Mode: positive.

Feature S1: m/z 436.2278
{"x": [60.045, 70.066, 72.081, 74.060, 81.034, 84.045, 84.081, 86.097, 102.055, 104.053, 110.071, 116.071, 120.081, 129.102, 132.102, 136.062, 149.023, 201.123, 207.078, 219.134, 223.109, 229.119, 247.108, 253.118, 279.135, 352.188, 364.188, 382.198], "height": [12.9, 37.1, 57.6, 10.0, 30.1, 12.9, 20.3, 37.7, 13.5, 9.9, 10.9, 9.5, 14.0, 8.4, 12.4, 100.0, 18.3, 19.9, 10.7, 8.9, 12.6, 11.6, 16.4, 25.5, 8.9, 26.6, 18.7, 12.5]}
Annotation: Mass differences fit 3 H2O to 382.198. Small ions: 116.071 C5H10NO2+, 102.055 C4H8NO2+, 86.097 C5H12N+, 84.081 C5H10N+, 84.045 C4H6NO+, 74.060 C3H8NO+, 72.081 C4H10N+, 70.066 C4H8N+, 60.045 C2H6NO+. Commonly read as 86.097 (leucine or isoleucine immonium), 84.081 (lysine or pipecolate immonium), 70.066 (proline immonium), though other structures fit. Retention 1.3 min.

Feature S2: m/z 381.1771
{"x": [56.050, 60.045, 70.066, 72.081, 74.060, 84.045, 84.081, 86.097, 87.055, 101.071, 116.071, 120.081, 126.055, 129.066, 129.103, 136.076, 143.082, 166.086, 170.093, 171.077, 173.129, 188.103, 201.124, 216.099, 223.108, 251.137, 318.144, 363.168], "height": [8.4, 9.0, 29.4, 27.1, 37.9, 16.6, 23.0, 28.0, 10.5, 8.2, 15.3, 48.0, 8.2, 11.0, 10.8, 17.8, 19.0, 29.8, 8.8, 21.1, 100.0, 28.1, 28.3, 24.5, 9.5, 10.3, 8.3, 9.8], "annotation": ["C3H6N+", "C2H6NO+", "C4H8N+", "C4H10N+", "C3H8NO+", "C4H6NO+", "C5H10N+", "C5H12N+", "C3H7N2O+", "C4H9N2O+", "C5H10NO2+", "", "C6H8NO2+", "C5H9N2O2+", "C6H13N2O+", "C8H10NO+", "C6H11N2O2+", "C9H12NO2+", "C7H12N3O2+", "C7H11N2O3+", "C8H17N2O2+", "C7H14N3O3+ (loss of C10H11NO3)", "C9H17N2O3+ (loss of C8H8N2O3)", "C8H14N3O4+ (loss of C9H11NO2)", "C11H15N2O3+ (loss of C6H10N2O3)", "", "C16H20N3O4+ (loss of CH5NO2)", "C17H23N4O5+ (loss of H2O)"]}
Annotation: Likely Asn-Thr-Phe, CC(O)C(NC(=O)C(N)CC(N)=O)C(=O)NC(Cc1ccccc1)C(=O)O or a close isomer (C17H24N4O6, [M+H]+). Retention 1.3 min.
Ranked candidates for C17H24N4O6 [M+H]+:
- Asn-Thr-Phe, CC(O)C(NC(=O)C(N)CC(N)=O)C(=O)NC(Cc1ccccc1)C(=O)O, p=0.70
- something else, p=0.30

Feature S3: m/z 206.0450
{"x": [146.060, 178.050, 179.054, 188.071, 206.045], "height": [8.6, 88.2, 9.8, 12.4, 100.0], "annotation": ["", "C9H8NO3+ (loss of CO)", "", "", "precursor"]}
Annotation: [M+H]+ of C10H7NO4, probably xanthurenic acid, O=C(O)c1cc(O)c2cccc(O)c2n1. Class: Quinolines and derivatives. Retention 1.3 min.
Ranked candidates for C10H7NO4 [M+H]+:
- xanthurenic acid, O=C(O)c1cc(O)c2cccc(O)c2n1, p=0.75
- something else, p=0.25

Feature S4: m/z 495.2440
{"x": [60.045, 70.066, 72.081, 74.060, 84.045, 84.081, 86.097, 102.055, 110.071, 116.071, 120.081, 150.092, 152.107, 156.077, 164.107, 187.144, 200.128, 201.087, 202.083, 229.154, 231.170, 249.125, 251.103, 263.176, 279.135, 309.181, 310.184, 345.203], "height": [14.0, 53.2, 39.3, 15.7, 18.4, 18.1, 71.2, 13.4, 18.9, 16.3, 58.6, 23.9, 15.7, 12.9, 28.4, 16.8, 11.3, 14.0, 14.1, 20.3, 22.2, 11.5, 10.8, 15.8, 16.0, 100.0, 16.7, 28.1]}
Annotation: Small ions: 150.092 C9H12NO+, 116.071 C5H10NO2+, 102.055 C4H8NO2+, 86.097 C5H12N+, 84.081 C5H10N+, 84.045 C4H6NO+, 74.060 C3H8NO+, 72.081 C4H10N+, 70.066 C4H8N+, 60.045 C2H6NO+. Commonly read as 86.097 (leucine or isoleucine immonium), 84.081 (lysine or pipecolate immonium), 84.045 (glutamate or glutamine fragment), though other structures fit. Retention 1.2 min.

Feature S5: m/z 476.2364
{"x": [70.066, 72.081, 74.060, 84.045, 84.081, 86.097, 87.055, 101.071, 102.055, 118.086, 132.102, 140.071, 159.077, 168.065, 183.113, 189.087, 197.129, 199.071, 201.124, 203.103, 216.099, 217.083, 229.118, 231.098, 242.150, 243.134, 247.129, 346.122], "height": [48.3, 93.3, 77.9, 49.4, 20.1, 100.0, 19.0, 49.0, 39.1, 20.0, 52.2, 36.9, 25.1, 23.9, 26.8, 20.0, 19.8, 24.9, 54.5, 84.7, 36.5, 26.0, 76.7, 58.8, 19.6, 36.1, 42.7, 21.0], "annotation": ["C4H8N+", "C4H10N+", "C3H8NO+", "C4H6NO+", "C5H10N+", "C5H12N+", "C3H7N2O+", "C4H9N2O+", "C4H8NO2+", "C5H12NO2+", "C6H14NO2+", "C7H10NO2+", "C6H11N2O3+", "C8H10NO3+", "C9H15N2O2+", "C7H13N2O4+", "C10H17N2O2+", "C8H11N2O4+", "C9H17N2O3+", "C8H15N2O4+", "C8H14N3O4+", "C8H13N2O5+", "C10H17N2O4+", "C9H15N2O5+", "C11H20N3O3+", "C11H19N2O4+", "C10H19N2O5+", ""]}
Annotation: Ion formula probably C19H34N5O9+. Retention 1.3 min.

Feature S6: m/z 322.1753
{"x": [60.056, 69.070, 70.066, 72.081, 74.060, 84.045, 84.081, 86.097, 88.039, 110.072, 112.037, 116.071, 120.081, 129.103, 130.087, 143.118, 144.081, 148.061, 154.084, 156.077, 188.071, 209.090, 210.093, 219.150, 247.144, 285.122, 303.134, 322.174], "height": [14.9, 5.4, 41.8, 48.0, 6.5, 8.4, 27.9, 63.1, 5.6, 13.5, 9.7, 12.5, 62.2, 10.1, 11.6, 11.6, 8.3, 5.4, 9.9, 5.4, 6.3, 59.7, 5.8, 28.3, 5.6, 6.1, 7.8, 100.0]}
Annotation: Small ions: 144.081 C10H10N+, 116.071 C5H10NO2+, 88.039 C3H6NO2+, 86.097 C5H12N+, 84.081 C5H10N+, 84.045 C4H6NO+, 74.060 C3H8NO+, 72.081 C4H10N+, 70.066 C4H8N+, 69.070 C5H9+. Commonly read as 86.097 (leucine or isoleucine immonium), 84.081 (lysine or pipecolate immonium), 70.066 (proline immonium), though other structures fit. Retention 1.3 min.

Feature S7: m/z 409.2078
{"x": [70.066, 72.081, 74.060, 84.045, 84.081, 86.097, 88.040, 102.055, 110.071, 116.071, 120.081, 121.084, 130.086, 133.061, 136.076, 151.039, 165.055, 179.034, 182.082, 182.129, 183.113, 201.124, 211.108, 223.109, 249.160, 297.115, 391.198, 409.207], "height": [56.0, 72.1, 17.3, 30.1, 37.1, 69.8, 19.2, 16.2, 10.9, 28.0, 100.0, 9.9, 11.5, 13.1, 97.5, 14.7, 20.5, 25.6, 53.9, 9.9, 44.3, 37.5, 12.1, 11.4, 30.0, 20.2, 9.9, 81.1], "annotation": ["C4H8N+", "C4H10N+", "C3H8NO+", "C4H6NO+", "C5H10N+", "C5H12N+", "C3H6NO2+", "C4H8NO2+", "C5H8N3+", "C5H10NO2+", "", "", "C6H12NO2+", "C4H9N2O3+", "C8H10NO+", "C8H7O3+", "C9H9O3+", "C9H7O4+", "C9H12NO3+", "C9H16N3O+", "C9H15N2O2+", "C9H17N2O3+", "C10H15N2O3+ (loss of C9H14N2O3)", "C11H15N2O3+ (loss of C8H14N2O3)", "C14H21N2O2+ (loss of C5H8N2O4)", "", "C19H27N4O5+ (loss of H2O)", "precursor"]}
Annotation: Ion C19H29N4O6+, likely [M+H]+ of C19H28N4O6; structure open. This scan alone may not settle the call. Retention 1.3 min.

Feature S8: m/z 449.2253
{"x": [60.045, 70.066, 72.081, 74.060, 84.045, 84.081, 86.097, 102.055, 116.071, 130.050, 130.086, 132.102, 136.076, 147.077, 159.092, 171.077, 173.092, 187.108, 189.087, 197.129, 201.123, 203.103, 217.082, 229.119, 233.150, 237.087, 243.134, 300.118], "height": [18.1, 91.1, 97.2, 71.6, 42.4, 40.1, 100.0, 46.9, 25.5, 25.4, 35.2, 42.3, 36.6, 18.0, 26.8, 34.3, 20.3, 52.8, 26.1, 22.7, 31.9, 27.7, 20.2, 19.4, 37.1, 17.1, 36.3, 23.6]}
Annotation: Small ions: 173.092 C7H13N2O3+, 159.092 C10H11N2+, 130.050 C5H8NO3+, 116.071 C5H10NO2+, 102.055 C4H8NO2+, 86.097 C5H12N+, 84.081 C5H10N+, 84.045 C4H6NO+, 74.060 C3H8NO+, 72.081 C4H10N+, 70.066 C4H8N+, 60.045 C2H6NO+. Commonly read as 159.092 (tryptophan immonium), 86.097 (leucine or isoleucine immonium), 84.081 (lysine or pipecolate immonium), though other structures fit. Retention 1.3 min.

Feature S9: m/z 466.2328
{"x": [70.066, 72.081, 74.060, 84.045, 84.081, 85.029, 86.097, 87.055, 88.039, 102.055, 110.071, 116.071, 120.081, 130.050, 132.102, 136.076, 143.118, 171.077, 172.072, 182.082, 189.123, 203.139, 213.087, 219.079, 223.108, 279.133, 382.198, 466.229], "height": [74.5, 100.0, 15.7, 25.2, 30.8, 14.1, 53.5, 14.1, 11.0, 12.1, 23.4, 18.9, 62.0, 6.8, 20.0, 32.7, 11.6, 16.9, 12.2, 13.1, 11.4, 13.9, 6.8, 16.8, 23.2, 22.7, 18.3, 30.1], "annotation": ["C4H8N+", "C4H10N+", "C3H8NO+", "C4H6NO+", "C5H10N+", "C4H5O2+", "C5H12N+", "C3H7N2O+", "C3H6NO2+", "C4H8NO2+", "C5H8N3+", "C5H10NO2+", "", "C5H8NO3+", "C6H14NO2+", "C8H10NO+", "C7H15N2O+", "C7H11N2O3+", "C6H10N3O3+", "C9H12NO3+", "C8H17N2O3+", "C9H19N2O3+", "C9H13N2O4+", "C14H9N3+•", "C11H15N2O3+", "", "C18H28N3O6+ (loss of C3H4N2O)", "precursor"]}
Annotation: Ion C21H32N5O7+, likely [M+H]+ of C21H31N5O7; structure open. This scan alone may not settle the call. Retention 1.3 min.

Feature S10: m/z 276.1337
{"x": [72.081, 84.045, 86.097, 88.040, 120.081, 130.065, 132.081, 144.081, 145.084, 146.060, 159.092, 160.096, 166.087, 170.060, 188.071, 231.113, 259.108, 260.111, 276.135], "height": [6.3, 5.7, 7.2, 8.5, 15.9, 21.5, 27.7, 51.6, 5.7, 4.5, 100.0, 10.8, 9.2, 23.7, 8.0, 7.4, 69.1, 11.9, 4.5], "annotation": ["C4H10N+", "C4H6NO+ (loss of C10H12N2O2)", "C5H12N+ (loss of C9H6N2O3)", "C3H6NO2+ (loss of C11H12N2O)", "", "C9H8N+ (loss of C5H10N2O3)", "C9H10N+ (loss of C5H8N2O3)", "C10H10N+ (loss of C4H8N2O3)", "", "C9H8NO+ (loss of C5H10N2O2)", "C10H11N2+ (loss of C4H7NO3)", "", "C9H12NO2+ (loss of C5H6N2O)", "C11H8NO+ (loss of C3H10N2O2)", "C11H10NO2+ (loss of C3H8N2O)", "C13H15N2O2+ (loss of CH3NO)", "C14H15N2O3+ (loss of NH3)", "", "precursor"]}
Annotation: Likely tryptophylalanine, CC(NC(=O)C(N)Cc1c[nH]c2ccccc12)C(=O)O or a close isomer (C14H17N3O3, [M+H]+). Class: Carboxylic acids and derivatives. Retention 1.3 min.
Ranked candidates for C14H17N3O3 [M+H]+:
- tryptophylalanine, CC(NC(=O)C(N)Cc1c[nH]c2ccccc12)C(=O)O, p=0.75
- something else, p=0.25

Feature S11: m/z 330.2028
{"x": [70.066, 71.069, 72.081, 74.060, 84.081, 86.097, 116.071, 127.087, 132.102, 153.103, 155.082, 171.113, 183.150, 186.124, 189.124, 199.108, 211.145, 214.119, 217.119, 229.155, 230.158, 232.130, 330.202], "height": [100.0, 4.3, 27.3, 11.0, 4.2, 23.5, 4.8, 4.1, 7.9, 5.1, 5.1, 24.1, 9.0, 5.0, 5.5, 19.8, 6.1, 9.3, 36.1, 61.0, 8.2, 4.6, 23.0], "annotation": ["C4H8N+", "", "C4H10N+", "C3H8NO+", "C5H10N+", "C5H12N+", "C5H10NO2+", "C6H11N2O+", "C6H14NO2+ (loss of C9H14N2O3)", "C8H13N2O+ (loss of C7H15NO4)", "C7H11N2O2+ (loss of C8H17NO3)", "C8H15N2O2+ (loss of C7H13NO3)", "C10H19N2O+ (loss of C5H9NO4)", "C8H16N3O2+ (loss of C7H12O3)", "C8H17N2O3+ (loss of C7H11NO2)", "C9H15N2O3+ (loss of C6H13NO2)", "C11H19N2O2+ (loss of C4H9NO3)", "C9H16N3O3+ (loss of C6H12O2)", "C9H17N2O4+ (loss of C6H11NO)", "C11H21N2O3+ (loss of C4H7NO2)", "", "C9H18N3O4+ (loss of C6H10O)", "precursor"]}
Annotation: Ion C15H28N3O5+, likely [M+H]+ of C15H27N3O5; structure open. Retention 1.3 min.

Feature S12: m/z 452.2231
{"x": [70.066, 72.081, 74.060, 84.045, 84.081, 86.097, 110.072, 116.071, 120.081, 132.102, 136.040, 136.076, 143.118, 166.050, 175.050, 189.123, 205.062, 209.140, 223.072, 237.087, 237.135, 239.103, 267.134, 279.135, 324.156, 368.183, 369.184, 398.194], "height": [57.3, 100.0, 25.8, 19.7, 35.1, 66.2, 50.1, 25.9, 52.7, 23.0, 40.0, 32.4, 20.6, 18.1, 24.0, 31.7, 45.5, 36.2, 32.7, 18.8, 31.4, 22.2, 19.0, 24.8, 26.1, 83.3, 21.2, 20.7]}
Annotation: Small ions: 136.076 C8H10NO+, 116.071 C5H10NO2+, 86.097 C5H12N+, 84.081 C5H10N+, 84.045 C4H6NO+, 74.060 C3H8NO+, 72.081 C4H10N+, 70.066 C4H8N+. Commonly read as 136.076 (tyrosine immonium), 86.097 (leucine or isoleucine immonium), 84.081 (lysine or pipecolate immonium), though other structures fit. Retention 1.3 min.

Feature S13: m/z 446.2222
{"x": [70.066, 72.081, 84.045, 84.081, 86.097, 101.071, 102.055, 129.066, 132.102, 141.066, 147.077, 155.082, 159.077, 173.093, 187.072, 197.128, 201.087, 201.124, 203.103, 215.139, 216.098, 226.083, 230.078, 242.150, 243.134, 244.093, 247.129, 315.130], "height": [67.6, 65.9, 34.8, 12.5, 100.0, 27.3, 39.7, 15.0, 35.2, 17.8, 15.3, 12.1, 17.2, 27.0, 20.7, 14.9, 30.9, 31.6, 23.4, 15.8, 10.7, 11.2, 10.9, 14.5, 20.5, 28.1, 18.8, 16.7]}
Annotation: Small ions: 129.066 C5H9N2O2+, 102.055 C4H8NO2+, 101.071 C4H9N2O+, 86.097 C5H12N+, 84.081 C5H10N+, 84.045 C4H6NO+, 72.081 C4H10N+, 70.066 C4H8N+. Commonly read as 86.097 (leucine or isoleucine immonium), 84.045 (glutamate or glutamine fragment), 70.066 (proline immonium), though other structures fit. Retention 1.3 min.

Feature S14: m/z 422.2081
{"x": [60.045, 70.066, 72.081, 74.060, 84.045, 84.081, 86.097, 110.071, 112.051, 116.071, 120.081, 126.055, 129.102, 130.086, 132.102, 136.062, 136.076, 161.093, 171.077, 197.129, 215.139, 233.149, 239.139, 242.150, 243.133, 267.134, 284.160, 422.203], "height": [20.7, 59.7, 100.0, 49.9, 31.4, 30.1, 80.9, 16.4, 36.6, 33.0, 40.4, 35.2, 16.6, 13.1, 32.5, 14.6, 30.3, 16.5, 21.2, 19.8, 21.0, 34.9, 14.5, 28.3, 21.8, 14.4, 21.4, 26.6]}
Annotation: Small ions: 116.071 C5H10NO2+, 86.097 C5H12N+, 84.081 C5H10N+, 84.045 C4H6NO+, 74.060 C3H8NO+, 72.081 C4H10N+, 70.066 C4H8N+, 60.045 C2H6NO+. Commonly read as 86.097 (leucine or isoleucine immonium), 84.081 (lysine or pipecolate immonium), 84.045 (glutamate or glutamine fragment), though other structures fit. Ranked ion formulas (unconfirmed): C24H28N3O4+, score 0.42. Retention 1.3 min.

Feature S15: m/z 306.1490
{"x": [56.050, 70.066, 72.081, 74.060, 84.045, 84.081, 86.097, 88.040, 100.076, 102.055, 104.053, 110.072, 113.071, 114.074, 116.071, 118.086, 120.081, 129.102, 130.087, 132.102, 136.076, 146.082, 161.075, 189.069, 259.165, 306.145], "height": [7.0, 28.8, 24.5, 4.5, 8.9, 20.5, 28.1, 4.2, 16.2, 4.7, 4.7, 11.4, 100.0, 6.4, 13.4, 9.6, 4.2, 6.3, 7.2, 6.4, 4.4, 11.1, 40.7, 15.8, 4.8, 4.1], "annotation": ["C3H6N+", "C4H8N+", "C4H10N+", "C3H8NO+", "C4H6NO+", "C5H10N+", "C5H12N+", "C3H6NO2+", "C5H10NO+", "C4H8NO2+", "C4H10NS+", "C5H8N3+ (loss of C7H16O4S)", "C5H9N2O+ (loss of C7H15NO3S)", "", "C5H10NO2+ (loss of C7H14N2O2S)", "C5H12NO2+ (loss of C7H12N2O2S)", "", "C6H13N2O+ (loss of C6H11NO3S)", "C6H12NO2+ (loss of C6H12N2O2S)", "C6H14NO2+ (loss of C6H10N2O2S)", "C8H10NO+ (loss of C4H14N2O3S)", "C6H12NO3+ (loss of C6H12N2OS)", "C6H13N2OS+ (loss of C6H11NO3)", "C7H13N2O2S+ (loss of C5H11NO2)", "C12H23N2O4+ (loss of HNS)", ""]}
Annotation: Tentatively Gly-Met-Val, CSCCC(NC(=O)CN)C(=O)NC(C(=O)O)C(C)C or a related isomer (C12H23N3O4S, [M+H]+). Class: Carboxylic acids and derivatives. Retention 1.3 min.
Ranked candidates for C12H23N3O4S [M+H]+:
- Gly-Met-Val, CSCCC(NC(=O)CN)C(=O)NC(C(=O)O)C(C)C, p=0.55
- something else, p=0.45

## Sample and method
Organism: Mus musculus
Instrument: Q Exactive
Study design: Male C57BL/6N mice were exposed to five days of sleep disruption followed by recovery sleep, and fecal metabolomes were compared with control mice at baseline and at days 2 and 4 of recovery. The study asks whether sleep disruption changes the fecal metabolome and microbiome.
Method: C18 UHPLC, Q Exactive, positive mode
Material: feces
Strain: C57BL/6N
Study: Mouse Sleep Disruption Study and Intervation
Tags: Sleep Disruption
Repository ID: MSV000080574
